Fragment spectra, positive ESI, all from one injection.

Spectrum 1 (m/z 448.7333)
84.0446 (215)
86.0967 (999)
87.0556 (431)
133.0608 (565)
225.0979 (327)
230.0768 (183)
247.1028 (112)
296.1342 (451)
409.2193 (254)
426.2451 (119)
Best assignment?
Small ions: 87.0556 C3H7N2O+, 86.0967 C5H12N+, 84.0446 C4H6NO+. It comes off at 4.5 min.

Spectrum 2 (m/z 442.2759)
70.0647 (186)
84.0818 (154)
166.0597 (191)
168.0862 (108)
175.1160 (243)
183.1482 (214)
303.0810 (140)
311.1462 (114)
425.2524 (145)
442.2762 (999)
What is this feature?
Small ions: 84.0818 C5H10N+, 70.0647 C4H8N+. It comes off at 4.5 min.

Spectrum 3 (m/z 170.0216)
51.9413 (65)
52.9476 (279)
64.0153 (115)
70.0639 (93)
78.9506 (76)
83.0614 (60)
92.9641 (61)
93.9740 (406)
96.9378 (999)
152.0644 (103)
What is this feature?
Unassigned. It comes off at 4.5 min.

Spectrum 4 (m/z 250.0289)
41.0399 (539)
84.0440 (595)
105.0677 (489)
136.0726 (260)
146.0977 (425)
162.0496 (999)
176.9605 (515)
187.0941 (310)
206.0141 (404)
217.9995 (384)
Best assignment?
Small ions: 84.0440 C4H6NO+. It comes off at 4.5 min.

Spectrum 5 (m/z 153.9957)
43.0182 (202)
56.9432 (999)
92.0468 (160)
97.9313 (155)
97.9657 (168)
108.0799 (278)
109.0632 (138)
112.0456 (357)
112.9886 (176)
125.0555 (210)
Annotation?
No confident match or formula. It comes off at 4.6 min.

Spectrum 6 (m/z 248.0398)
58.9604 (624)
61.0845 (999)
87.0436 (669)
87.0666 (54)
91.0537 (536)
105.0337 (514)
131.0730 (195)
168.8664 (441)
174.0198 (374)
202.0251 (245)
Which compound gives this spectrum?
Small ions: 87.0436 C4H7O2+. It comes off at 4.6 min.

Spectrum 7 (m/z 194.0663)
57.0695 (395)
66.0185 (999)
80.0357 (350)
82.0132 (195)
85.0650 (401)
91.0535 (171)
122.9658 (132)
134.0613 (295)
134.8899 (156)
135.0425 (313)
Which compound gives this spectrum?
Tentative formulas, best first: C6H12NO6+, score 0.18. It comes off at 4.6 min.

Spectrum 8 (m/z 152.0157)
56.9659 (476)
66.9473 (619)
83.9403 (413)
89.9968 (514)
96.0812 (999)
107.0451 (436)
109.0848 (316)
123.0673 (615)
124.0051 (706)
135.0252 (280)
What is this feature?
Unknown. It comes off at 4.6 min.

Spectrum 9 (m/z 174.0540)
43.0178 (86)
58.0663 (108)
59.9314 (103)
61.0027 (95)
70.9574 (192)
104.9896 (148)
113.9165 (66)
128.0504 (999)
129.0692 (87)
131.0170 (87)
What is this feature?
C10H8NO2+; most likely C10H7NO2 as [M+H]+. No structure assigned. It comes off at 4.7 min.
Annotated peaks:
128.0504 C9H6N+ (CH2O2 lost)
43.0178 C2H3O+
Possible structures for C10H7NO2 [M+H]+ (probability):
2-quinolinecarboxylic acid, O=C(O)c1ccc2ccccc2n1 (0.44)
1-Nitroso-2-naphthol, O=Nc1c(O)ccc2ccccc12 (0.05)
other (0.51)

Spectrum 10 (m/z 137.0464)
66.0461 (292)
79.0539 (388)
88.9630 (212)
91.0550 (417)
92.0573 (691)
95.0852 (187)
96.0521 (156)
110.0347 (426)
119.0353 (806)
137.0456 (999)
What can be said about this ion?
C5H5N4O+; most likely C5H4N4O as [M+H]+. No structure assigned. Some main peaks are unassigned, so the spectrum may be mixed. It comes off at 4.7 min.

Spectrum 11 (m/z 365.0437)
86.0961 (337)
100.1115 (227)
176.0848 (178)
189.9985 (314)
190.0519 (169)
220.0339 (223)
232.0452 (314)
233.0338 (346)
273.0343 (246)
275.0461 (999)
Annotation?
Small ions: 100.1115 C6H14N+, 86.0961 C5H12N+. It comes off at 4.7 min.

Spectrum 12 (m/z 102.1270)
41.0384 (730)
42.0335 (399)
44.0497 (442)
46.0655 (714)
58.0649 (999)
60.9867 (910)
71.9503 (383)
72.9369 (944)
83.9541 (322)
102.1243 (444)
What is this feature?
Ion formula probably C6H16N+. This spectrum alone may not be enough to confirm it. It comes off at 4.7 min.

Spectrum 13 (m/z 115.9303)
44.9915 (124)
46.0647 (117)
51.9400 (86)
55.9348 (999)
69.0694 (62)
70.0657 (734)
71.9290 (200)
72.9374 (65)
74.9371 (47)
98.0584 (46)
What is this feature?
Likely inorganic or metal-containing ion. It comes off at 4.7 min.

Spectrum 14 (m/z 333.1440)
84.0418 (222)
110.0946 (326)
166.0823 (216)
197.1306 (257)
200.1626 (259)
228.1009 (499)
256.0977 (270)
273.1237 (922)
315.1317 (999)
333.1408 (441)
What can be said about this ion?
Losses from the precursor: H2O to 315.1317, C2H4O2 to 273.1237. It comes off at 4.8 min.

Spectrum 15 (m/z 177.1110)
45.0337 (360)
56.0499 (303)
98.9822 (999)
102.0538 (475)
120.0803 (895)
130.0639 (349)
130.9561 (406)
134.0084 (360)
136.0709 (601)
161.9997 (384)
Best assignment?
Small ions: 120.0803 C8H10N+, 102.0538 C4H8NO2+, 56.0499 C3H6N+, 45.0337 C2H5O+. It comes off at 4.8 min.

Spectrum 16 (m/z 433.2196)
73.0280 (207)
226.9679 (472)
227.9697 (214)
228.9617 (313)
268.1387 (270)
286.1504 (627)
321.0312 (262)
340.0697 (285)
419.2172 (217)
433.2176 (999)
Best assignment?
Small ions: 73.0280 C3H5O2+. It comes off at 4.8 min.

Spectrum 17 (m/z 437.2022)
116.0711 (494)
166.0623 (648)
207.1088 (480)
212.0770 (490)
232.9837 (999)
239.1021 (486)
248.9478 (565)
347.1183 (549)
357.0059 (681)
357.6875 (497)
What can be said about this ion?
Small ions: 116.0711 C5H10NO2+. It comes off at 4.8 min.

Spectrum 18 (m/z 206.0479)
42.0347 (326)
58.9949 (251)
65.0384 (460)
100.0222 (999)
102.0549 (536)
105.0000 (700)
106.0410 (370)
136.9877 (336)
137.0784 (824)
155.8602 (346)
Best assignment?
C7H12NO4S+; most likely C7H11NO4S as [M+H]+. No structure assigned. This spectrum alone may not be enough to confirm it. It comes off at 4.8 min.
Annotated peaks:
106.0410 C7H6O+•
105.0000 C3H5O2S+
102.0549 C4H8NO2+
100.0222 C4H6NS+
65.0384 C5H5+
58.9949 C2H3S+
42.0347 C2H4N+
Possible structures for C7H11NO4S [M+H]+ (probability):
COC(=O)C1(C)NC(C(=O)O)CS1 (in silico) (0.09)
COC(=O)C1CSC(CC(=O)O)N1 (0.04)
other (0.87)

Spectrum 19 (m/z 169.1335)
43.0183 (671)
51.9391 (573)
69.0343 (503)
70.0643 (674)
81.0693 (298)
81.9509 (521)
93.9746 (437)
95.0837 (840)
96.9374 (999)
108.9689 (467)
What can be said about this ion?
Ion formula probably C9H17N2O+. Some main peaks are unassigned, so the spectrum may be mixed. It comes off at 4.8 min.

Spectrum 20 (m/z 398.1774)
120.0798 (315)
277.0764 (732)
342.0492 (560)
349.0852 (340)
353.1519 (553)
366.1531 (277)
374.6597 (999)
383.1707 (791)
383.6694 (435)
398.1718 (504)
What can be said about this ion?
No annotation. It comes off at 4.8 min.

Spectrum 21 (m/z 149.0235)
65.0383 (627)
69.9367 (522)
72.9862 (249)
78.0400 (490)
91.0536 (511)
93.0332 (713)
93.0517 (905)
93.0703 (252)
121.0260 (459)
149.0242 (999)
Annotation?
The ion is C8H5O3+. Some main peaks are unassigned, so the spectrum may be mixed. It comes off at 4.9 min.

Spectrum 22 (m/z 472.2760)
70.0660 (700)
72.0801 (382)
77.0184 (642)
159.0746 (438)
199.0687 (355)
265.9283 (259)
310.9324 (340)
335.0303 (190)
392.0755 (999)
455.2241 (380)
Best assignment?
Small ions: 72.0801 C4H10N+, 70.0660 C4H8N+. It comes off at 4.9 min.

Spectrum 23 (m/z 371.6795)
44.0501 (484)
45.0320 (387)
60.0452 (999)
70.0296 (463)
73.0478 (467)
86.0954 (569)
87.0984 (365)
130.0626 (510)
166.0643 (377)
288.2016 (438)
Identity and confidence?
Small ions: 86.0954 C5H12N+, 70.0296 C3H4NO+, 60.0452 C2H6NO+, 44.0501 C2H6N+. It comes off at 4.9 min.

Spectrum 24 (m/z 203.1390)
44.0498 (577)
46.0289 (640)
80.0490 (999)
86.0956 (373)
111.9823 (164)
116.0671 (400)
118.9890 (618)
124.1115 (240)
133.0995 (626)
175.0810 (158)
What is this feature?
Ion formula probably C9H19N2O3+. It comes off at 4.9 min.
Annotated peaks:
124.1115 C8H14N+ (CH5NO3 lost)
86.0956 C5H12N+
80.0490 C5H6N+
46.0289 CH4NO+
44.0498 C2H6N+

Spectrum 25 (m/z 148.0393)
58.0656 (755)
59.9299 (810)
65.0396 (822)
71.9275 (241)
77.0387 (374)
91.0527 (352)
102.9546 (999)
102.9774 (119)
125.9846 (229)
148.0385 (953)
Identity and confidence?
Ion formula probably C8H6NO2+. Some main peaks are unassigned, so the spectrum may be mixed. It comes off at 4.9 min.

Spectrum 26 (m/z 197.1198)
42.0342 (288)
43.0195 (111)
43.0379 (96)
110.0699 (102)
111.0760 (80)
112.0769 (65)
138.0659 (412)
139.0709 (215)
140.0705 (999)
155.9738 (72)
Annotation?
Unassigned. It comes off at 4.9 min.

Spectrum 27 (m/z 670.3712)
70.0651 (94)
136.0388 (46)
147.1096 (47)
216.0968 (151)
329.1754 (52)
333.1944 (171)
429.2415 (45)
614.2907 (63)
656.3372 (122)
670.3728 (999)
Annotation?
Small ions: 70.0651 C4H8N+. It comes off at 5.0 min.

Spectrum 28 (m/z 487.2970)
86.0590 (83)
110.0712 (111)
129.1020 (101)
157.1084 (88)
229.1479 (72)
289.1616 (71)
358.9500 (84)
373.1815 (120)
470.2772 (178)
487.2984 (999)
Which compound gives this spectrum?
Small ions: 86.0590 C4H8NO+. It comes off at 5.0 min.

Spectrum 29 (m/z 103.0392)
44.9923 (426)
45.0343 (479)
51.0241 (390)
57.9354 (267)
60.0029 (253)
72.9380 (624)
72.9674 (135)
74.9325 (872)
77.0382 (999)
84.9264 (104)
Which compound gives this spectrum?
Small ions: 45.0343 C2H5O+. It comes off at 5.1 min.

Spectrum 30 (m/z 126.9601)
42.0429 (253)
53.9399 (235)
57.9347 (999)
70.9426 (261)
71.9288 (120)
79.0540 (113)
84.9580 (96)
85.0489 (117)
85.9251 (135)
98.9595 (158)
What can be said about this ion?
Likely inorganic or metal-containing ion. It comes off at 5.1 min.

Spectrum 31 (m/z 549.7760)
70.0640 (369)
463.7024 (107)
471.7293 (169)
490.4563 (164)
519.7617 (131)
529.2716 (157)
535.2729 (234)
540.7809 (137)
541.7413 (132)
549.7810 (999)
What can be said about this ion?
Losses from the precursor: CH2O to 519.7617, C6H6 to 471.7293. Small ions: 70.0640 C4H8N+. It comes off at 5.1 min.

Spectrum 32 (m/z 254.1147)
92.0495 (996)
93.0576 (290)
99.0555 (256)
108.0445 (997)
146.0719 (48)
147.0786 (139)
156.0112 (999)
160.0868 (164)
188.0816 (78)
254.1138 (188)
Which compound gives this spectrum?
Small ions: 99.0555 C4H7N2O+, 92.0495 C6H6N+. It comes off at 5.1 min.

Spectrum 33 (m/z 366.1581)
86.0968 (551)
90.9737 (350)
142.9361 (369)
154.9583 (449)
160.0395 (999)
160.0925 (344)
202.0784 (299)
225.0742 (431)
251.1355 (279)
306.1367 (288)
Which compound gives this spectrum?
Losses from the precursor: C2H4O2 to 306.1367. Small ions: 86.0968 C5H12N+. It comes off at 5.2 min.

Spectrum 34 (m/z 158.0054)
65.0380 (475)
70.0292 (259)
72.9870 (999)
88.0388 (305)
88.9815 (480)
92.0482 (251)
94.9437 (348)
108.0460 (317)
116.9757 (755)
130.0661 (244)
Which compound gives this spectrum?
Unassigned. It comes off at 5.2 min.

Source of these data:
Source: Homo sapiens
Mass spectrometer: 6545 Q-TOF LC/MS
Method: reversed-phase LC
Dose: 5 uL injection
Data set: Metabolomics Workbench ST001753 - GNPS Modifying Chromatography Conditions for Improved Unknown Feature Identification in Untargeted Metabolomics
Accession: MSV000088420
